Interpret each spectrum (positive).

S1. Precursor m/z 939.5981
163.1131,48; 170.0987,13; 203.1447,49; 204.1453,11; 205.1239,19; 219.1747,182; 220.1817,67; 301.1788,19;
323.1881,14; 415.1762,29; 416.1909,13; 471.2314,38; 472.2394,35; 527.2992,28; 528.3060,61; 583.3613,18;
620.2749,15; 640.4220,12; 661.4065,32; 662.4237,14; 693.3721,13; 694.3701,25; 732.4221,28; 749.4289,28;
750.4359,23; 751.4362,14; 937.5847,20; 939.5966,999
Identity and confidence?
[M+Na]+ of C56H84O10; best candidate, uncertain: CC(C)(C)c1cc(CCC(=O)OCC(CO)(COC(=O)CCc2cc(C(C)(C)C)c(O)c(C(C)(C)C)c2)COC(=O)CCc2cc(C(C)(C)C)c(O)c(C(C)(C)C)c2)cc(C(C)(C)C)c1O. Another ion of the same compound would help confirm this. Confidence 0.63. Retention time: 8.2 min.
Peak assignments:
- m/z 939.5966 C56H84NaO10+ precursor
- m/z 750.4359 C44H62O10+•
- m/z 749.4289 C44H61O10+
- m/z 693.3721 C42H54NaO7+
- m/z 415.1762 C23H27O7+
- m/z 220.1817 C15H24O+•
- m/z 219.1747 C15H23O+

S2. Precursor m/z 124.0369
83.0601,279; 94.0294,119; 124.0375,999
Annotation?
Ion formula probably C4H7NNaO2+. This scan alone may not settle the call. Retention time: 7.7 min.

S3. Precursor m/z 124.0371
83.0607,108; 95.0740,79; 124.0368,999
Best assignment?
Ion formula probably C4H7NNaO2+. This scan alone may not settle the call. Retention time: 8.0 min.

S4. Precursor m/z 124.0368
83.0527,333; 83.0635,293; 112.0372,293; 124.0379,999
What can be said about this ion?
Ion formula probably C4H7NNaO2+. This scan alone may not settle the call. Retention time: 7.9 min.

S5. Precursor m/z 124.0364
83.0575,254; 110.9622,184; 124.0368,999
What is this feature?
Ion formula probably C4H7NNaO2+. This scan alone may not settle the call. Retention time: 7.7 min.

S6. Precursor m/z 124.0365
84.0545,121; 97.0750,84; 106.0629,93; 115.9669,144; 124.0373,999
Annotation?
Ion formula probably C4H7NNaO2+. This scan alone may not settle the call. Retention time: 7.9 min.

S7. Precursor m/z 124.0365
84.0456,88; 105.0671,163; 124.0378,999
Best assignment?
Ion formula probably C4H7NNaO2+. This scan alone may not settle the call. Retention time: 7.9 min.

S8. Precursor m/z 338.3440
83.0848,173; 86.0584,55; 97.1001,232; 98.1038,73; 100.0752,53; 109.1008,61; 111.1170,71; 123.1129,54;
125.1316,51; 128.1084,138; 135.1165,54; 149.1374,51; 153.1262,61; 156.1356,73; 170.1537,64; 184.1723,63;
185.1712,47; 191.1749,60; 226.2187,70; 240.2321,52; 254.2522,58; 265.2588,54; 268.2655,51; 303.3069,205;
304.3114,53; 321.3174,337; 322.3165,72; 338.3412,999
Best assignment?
Ion formula probably C22H44NO+. This scan alone may not settle the call. Retention time: 7.8 min.

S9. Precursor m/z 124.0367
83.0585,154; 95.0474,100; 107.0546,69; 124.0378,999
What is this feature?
Ion formula probably C4H7NNaO2+. This scan alone may not settle the call. Retention time: 7.7 min.

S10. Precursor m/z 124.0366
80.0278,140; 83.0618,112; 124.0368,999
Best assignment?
Ion formula probably C4H7NNaO2+. This scan alone may not settle the call. Retention time: 8.0 min.

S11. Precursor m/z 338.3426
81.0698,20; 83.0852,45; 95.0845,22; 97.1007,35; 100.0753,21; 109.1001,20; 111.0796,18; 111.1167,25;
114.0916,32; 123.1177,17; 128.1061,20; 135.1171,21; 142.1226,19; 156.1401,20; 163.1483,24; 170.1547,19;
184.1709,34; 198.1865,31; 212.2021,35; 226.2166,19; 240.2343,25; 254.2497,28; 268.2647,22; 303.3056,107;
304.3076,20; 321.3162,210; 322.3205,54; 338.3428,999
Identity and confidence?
Tentatively the lipid FA 22:1 amide (C22H43NO, [M+H]+). Confidence 0.50. Retention time: 7.8 min.
Peak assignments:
- m/z 338.3428 C22H44NO+ precursor
- m/z 321.3162 C22H41O+ (NH3 lost)
- m/z 303.3056 C22H39+ (H2O + NH3 lost)
- m/z 268.2647 C17H34NO+ (C5H10 lost)
- m/z 226.2166 C14H28NO+
- m/z 212.2021 C13H26NO+
- m/z 170.1547 C10H20NO+
- m/z 163.1483 C12H19+
- m/z 142.1226 C8H16NO+
- m/z 135.1171 C10H15+
- m/z 128.1061 C7H14NO+
- m/z 123.1177 C9H15+
- m/z 114.0916 C6H12NO+
- m/z 111.1167 C8H15+
- m/z 111.0796 C7H11O+
- m/z 109.1001 C8H13+
- m/z 100.0753 C5H10NO+
- m/z 97.1007 C7H13+
- m/z 95.0845 C7H11+
- m/z 83.0852 C6H11+
- m/z 81.0698 C6H9+

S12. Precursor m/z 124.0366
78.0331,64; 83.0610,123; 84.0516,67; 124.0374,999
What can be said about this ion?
Ion formula probably C4H7NNaO2+. This scan alone may not settle the call. Retention time: 7.9 min.

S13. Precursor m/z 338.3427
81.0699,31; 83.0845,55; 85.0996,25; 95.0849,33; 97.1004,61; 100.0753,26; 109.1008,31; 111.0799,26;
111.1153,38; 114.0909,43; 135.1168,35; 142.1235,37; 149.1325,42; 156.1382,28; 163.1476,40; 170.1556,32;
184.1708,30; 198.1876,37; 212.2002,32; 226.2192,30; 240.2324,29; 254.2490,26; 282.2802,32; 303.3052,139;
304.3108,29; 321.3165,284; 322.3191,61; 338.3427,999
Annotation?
Tentatively the lipid FA 22:1 amide (C22H43NO, [M+H]+). Confidence 0.51. Retention time: 7.8 min.
Peak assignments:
- m/z 338.3427 C22H44NO+ precursor
- m/z 321.3165 C22H41O+ (NH3 lost)
- m/z 303.3052 C22H39+ (H2O + NH3 lost)
- m/z 282.2802 C18H36NO+ (C4H8 lost)
- m/z 254.2490 C16H32NO+ (C6H12 lost)
- m/z 240.2324 C15H30NO+ (C7H14 lost)
- m/z 212.2002 C13H26NO+
- m/z 163.1476 C12H19+
- m/z 156.1382 C9H18NO+
- m/z 149.1325 C11H17+
- m/z 142.1235 C8H16NO+
- m/z 135.1168 C10H15+
- m/z 114.0909 C6H12NO+
- m/z 111.0799 C7H11O+
- m/z 109.1008 C8H13+
- m/z 100.0753 C5H10NO+
- m/z 97.1004 C7H13+
- m/z 95.0849 C7H11+
- m/z 83.0845 C6H11+
- m/z 81.0699 C6H9+

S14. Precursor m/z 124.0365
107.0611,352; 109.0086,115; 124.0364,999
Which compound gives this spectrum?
Ion formula probably C4H7NNaO2+. This scan alone may not settle the call. Retention time: 7.9 min.

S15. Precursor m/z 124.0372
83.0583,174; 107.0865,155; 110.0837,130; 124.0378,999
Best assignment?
Ion formula probably C4H7NNaO2+. This scan alone may not settle the call. Retention time: 7.9 min.

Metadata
Sample metadata: blank or medium control
